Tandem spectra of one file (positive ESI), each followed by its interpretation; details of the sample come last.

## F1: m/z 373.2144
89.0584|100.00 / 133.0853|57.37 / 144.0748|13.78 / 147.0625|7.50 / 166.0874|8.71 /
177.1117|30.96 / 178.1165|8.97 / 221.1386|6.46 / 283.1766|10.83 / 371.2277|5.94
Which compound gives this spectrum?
Probably not a sample metabolite as such: magnesium adduct ion, MgC11H33N4O8+. Confidence 0.58. Eluted at 2.7 min.

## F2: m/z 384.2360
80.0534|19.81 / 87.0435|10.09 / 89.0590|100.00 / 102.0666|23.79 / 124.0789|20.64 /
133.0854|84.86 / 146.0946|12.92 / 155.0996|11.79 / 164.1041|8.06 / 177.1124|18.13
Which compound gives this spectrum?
Fragments with one fitting formula: 133.0854 C6H13O3+, 89.0590 C4H9O2+, 87.0435 C4H7O2+. No confident formula. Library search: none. Eluted at 2.7 min.

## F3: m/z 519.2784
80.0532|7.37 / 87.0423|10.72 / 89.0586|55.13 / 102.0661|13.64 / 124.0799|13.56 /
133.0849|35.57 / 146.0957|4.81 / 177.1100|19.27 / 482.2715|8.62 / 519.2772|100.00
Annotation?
Fragments with one fitting formula: 146.0957 C10H12N+, 133.0849 C6H13O3+, 89.0586 C4H9O2+. No confident formula. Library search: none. Eluted at 3.0 min.

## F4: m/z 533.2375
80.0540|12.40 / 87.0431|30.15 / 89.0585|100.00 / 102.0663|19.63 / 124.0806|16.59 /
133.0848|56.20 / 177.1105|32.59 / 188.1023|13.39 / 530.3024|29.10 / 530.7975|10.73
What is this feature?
Fragments with one fitting formula: 89.0585 C4H9O2+, 87.0431 C4H7O2+. No confident formula. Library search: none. Eluted at 2.9 min.

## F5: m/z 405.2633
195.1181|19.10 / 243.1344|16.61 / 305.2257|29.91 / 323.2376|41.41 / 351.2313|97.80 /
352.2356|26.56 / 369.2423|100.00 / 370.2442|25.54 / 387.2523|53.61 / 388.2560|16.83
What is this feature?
The ion is C24H37O5+. This scan alone may not settle the call. Eluted at 3.1 min.

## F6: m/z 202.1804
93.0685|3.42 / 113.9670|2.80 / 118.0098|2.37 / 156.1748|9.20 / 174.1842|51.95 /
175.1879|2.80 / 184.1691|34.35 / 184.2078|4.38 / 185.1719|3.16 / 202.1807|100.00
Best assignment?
Mass differences fit H2O to 184.1691, CO to 174.1842, CH2O2 to 156.1748. Ranked ion formulas (unconfirmed): C11H24NO2+ 0.90. If right, neutral C11H23NO2, [M+H]+. Assuming C11H24NO2+: fragment formulas: 184.1691 C11H22NO+, 174.1842 C10H24NO+, 93.0685 C7H9+. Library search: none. Eluted at 3.3 min.

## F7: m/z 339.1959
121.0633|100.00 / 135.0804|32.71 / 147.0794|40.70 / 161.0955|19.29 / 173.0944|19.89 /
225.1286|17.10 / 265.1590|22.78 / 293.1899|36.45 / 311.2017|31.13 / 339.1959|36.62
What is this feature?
Mass differences fit CH2O2 to 293.1899. Ion formula probably C22H27O3+. This scan alone may not settle the call. Confidence 0.88. Eluted at 3.1 min.
Possible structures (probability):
  CC12CCC(=O)C=C1C=CC1C2C=CC2(C)C1CCC21CCC(=O)O1 as [M+H]+ 0.05
  CC1CC2C3CCC4=CC(=O)C=CC4(C)C3C=CC2(C)C1(O)C(=O)CO as [M+H-H2O]+ 0.03
  CC12C=CC(=O)C=C1CCC1C2C=CC2(C)C1CCC21CCC(=O)O1 as [M+H]+ 0.03
  other 0.89

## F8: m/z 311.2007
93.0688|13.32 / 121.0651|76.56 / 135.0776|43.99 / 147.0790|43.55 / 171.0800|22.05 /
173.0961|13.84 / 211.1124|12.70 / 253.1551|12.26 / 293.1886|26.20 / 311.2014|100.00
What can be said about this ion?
Mass differences fit H2O to 293.1886. Fragments with one fitting formula: 93.0688 C7H9+. No confident formula. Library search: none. Eluted at 3.1 min.

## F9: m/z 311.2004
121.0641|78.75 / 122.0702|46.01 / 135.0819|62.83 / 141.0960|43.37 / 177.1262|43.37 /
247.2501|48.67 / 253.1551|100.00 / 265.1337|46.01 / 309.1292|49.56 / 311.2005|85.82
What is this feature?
Ion formula probably C21H27O2+. Much of the strong signal is not assigned to this ion. Eluted at 3.2 min.

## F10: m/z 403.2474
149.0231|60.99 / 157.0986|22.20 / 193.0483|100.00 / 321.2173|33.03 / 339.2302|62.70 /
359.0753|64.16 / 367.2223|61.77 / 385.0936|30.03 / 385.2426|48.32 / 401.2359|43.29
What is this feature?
Mass differences fit CH2O2 + H2O to 339.2302. The ion is C24H35O5+. Eluted at 3.2 min.

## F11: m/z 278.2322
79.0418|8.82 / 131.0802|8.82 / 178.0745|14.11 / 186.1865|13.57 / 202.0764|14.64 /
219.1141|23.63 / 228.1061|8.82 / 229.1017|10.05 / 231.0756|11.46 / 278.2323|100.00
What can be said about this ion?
The ion is C14H32NO4+. This scan alone may not settle the call. Eluted at 2.9 min.

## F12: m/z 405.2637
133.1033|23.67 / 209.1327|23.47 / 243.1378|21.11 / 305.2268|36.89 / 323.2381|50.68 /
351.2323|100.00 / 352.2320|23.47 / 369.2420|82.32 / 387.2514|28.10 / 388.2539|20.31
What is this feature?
Mass differences fit H2O to 387.2514, 2 H2O to 369.2420. The ion is C24H37O5+. This scan alone may not settle the call. Eluted at 3.1 min.

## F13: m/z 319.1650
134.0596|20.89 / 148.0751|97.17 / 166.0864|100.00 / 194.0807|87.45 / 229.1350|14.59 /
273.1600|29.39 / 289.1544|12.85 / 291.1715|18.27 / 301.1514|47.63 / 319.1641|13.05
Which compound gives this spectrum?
The ion is C17H23N2O4+. This scan alone may not settle the call. Eluted at 2.8 min.

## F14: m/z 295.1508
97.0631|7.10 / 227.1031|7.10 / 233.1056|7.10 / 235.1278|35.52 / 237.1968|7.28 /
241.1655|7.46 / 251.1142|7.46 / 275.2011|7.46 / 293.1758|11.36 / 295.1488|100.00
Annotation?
Mass differences fit C2H4O2 to 235.1278. The ion is C14H24NaO5+. This scan alone may not settle the call. Eluted at 3.3 min.

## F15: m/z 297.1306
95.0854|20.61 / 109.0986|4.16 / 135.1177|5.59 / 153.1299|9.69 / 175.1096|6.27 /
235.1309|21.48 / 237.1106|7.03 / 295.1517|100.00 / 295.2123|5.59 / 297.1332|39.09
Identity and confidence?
The ion is C13H22NaO6+. This scan alone may not settle the call. Eluted at 3.2 min.

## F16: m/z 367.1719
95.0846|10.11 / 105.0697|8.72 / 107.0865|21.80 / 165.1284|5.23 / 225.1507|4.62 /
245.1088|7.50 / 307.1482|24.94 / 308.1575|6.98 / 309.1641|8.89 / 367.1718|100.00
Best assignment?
Mass differences fit C2H4O2 to 307.1482. Ion formula probably C17H28NaO7+. Eluted at 3.3 min.

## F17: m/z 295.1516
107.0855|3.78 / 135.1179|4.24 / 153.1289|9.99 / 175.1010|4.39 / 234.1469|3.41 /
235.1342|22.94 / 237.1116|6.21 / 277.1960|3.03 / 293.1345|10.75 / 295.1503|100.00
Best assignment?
Ion formula probably C14H24NaO5+. Eluted at 3.3 min.

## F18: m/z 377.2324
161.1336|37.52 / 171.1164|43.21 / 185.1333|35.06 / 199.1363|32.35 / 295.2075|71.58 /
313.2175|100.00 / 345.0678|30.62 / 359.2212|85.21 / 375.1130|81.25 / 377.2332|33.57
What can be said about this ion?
Mass differences fit H2O to 359.2212. The ion is C22H33O5+. Eluted at 3.1 min.

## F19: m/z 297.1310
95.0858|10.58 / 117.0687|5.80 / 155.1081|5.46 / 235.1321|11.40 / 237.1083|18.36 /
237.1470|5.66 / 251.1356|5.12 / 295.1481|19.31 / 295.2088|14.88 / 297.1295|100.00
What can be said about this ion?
Mass differences fit C2H4O2 to 237.1083. The ion is C13H22NaO6+. This scan alone may not settle the call. Eluted at 3.2 min.

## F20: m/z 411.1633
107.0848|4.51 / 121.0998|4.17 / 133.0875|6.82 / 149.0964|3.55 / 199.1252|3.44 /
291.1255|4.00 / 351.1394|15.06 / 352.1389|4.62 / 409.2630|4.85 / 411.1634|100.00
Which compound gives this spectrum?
Mass differences fit C2H4O2 to 351.1394. Fragments with one fitting formula: 121.0998 C9H13+, 107.0848 C8H11+. No confident formula. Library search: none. Eluted at 3.0 min.

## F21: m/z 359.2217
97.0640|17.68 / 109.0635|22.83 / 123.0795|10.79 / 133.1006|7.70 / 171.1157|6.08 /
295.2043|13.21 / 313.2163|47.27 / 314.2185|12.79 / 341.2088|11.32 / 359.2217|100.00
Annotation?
Mass differences fit H2O to 341.2088, CH2O2 + H2O to 295.2043. Fragments: 341.2088 C22H29O3+, 295.2043 C21H27O+, 133.1006 C10H13+, 123.0795 C8H11O+, 109.0635 C7H9O+, 97.0640 C6H9O+. The ion is C22H31O4+. Confidence 1.00. Eluted at 3.3 min.

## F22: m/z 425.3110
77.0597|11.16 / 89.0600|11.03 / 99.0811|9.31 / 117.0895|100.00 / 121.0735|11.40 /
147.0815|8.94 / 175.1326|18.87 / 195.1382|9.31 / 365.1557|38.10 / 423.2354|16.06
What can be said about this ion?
Likely PPG (7), CC(O)COC(C)COC(C)COC(C)COC(C)COC(C)COC(C)CO (C21H44O8, [M+H]+). Confidence 0.79. Eluted at 3.1 min.
Possible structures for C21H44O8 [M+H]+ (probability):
  PPG (7), CC(O)COC(C)COC(C)COC(C)COC(C)COC(C)COC(C)CO 0.79
  other 0.21

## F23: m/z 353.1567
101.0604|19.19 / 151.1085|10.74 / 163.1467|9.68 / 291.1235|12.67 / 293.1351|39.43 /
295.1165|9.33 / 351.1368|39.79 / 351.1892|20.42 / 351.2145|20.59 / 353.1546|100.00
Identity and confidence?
Mass differences fit C2H4O2 to 293.1351. Assigned ions: 293.1351 C14H22NaO5+, 163.1467 C12H19+, 151.1085 C8H16NaO+. Ion formula probably C16H26NaO7+. Eluted at 3.1 min.

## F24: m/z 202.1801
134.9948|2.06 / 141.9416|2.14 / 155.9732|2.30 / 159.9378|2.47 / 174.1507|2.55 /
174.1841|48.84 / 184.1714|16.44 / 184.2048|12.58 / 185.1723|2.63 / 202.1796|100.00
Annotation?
Mass differences fit CO to 174.1841. Likely formula C11H23NO2 ([M+H]+, ion C11H24NO2+). This scan alone may not settle the call. Confidence 0.90. Eluted at 3.3 min.

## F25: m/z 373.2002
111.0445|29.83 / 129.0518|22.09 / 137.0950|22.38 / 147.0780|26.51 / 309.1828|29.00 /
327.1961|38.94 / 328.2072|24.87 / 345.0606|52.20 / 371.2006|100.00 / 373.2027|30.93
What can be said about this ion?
Mass differences fit CH2O2 + H2O to 309.1828. Main product ions: 309.1828 C21H25O2+, 137.0950 C9H13O+. Ion formula probably C22H29O5+. Much of the strong signal is not assigned to this ion. Eluted at 3.0 min.

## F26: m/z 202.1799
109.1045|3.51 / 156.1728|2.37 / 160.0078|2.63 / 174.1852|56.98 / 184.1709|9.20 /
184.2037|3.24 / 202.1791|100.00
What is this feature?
Mass differences fit CO to 174.1852. Likely formula C11H23NO2 ([M+H]+, ion C11H24NO2+). This scan alone may not settle the call. Confidence 0.82. Eluted at 3.3 min.

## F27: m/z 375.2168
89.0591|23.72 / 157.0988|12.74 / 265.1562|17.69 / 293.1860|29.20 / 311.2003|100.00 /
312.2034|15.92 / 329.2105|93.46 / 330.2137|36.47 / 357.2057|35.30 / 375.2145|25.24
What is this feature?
Mass differences fit CH2O2 to 329.2105, CH2O2 + H2O to 311.2003. The ion is C22H31O5+. Eluted at 2.8 min.

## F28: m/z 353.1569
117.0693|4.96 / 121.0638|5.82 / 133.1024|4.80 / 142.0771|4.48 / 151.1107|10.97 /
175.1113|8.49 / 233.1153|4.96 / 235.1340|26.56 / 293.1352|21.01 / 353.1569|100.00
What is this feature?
Mass differences fit C2H4O2 to 293.1352. Ion formula probably C16H26NaO7+. Confidence 0.80. Eluted at 3.2 min.

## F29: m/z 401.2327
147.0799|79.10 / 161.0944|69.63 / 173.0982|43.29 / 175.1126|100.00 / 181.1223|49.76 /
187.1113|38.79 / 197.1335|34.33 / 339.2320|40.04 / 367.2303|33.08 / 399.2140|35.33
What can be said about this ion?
Ion formula probably C24H33O5+. Eluted at 3.0 min.

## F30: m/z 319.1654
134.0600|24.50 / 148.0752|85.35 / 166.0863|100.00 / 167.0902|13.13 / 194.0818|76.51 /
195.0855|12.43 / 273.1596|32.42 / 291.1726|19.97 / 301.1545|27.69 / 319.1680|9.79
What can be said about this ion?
Mass differences fit H2O to 301.1545, CH2O2 to 273.1596. The ion is C17H23N2O4+. This scan alone may not settle the call. Eluted at 2.8 min.

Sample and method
Sample origin: Homo sapiens
MS platform: maXis
Preparation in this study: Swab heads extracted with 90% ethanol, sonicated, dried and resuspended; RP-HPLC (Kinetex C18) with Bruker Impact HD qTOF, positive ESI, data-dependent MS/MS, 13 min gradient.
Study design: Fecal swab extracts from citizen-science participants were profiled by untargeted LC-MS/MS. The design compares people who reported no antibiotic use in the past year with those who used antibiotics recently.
Method: RP C18 LC-MS/MS positive, maXis qTOF
Extract: 90% ethanol
Material: feces (swab extract)
Project: AMG 500 antibiotics 09222016
Accession: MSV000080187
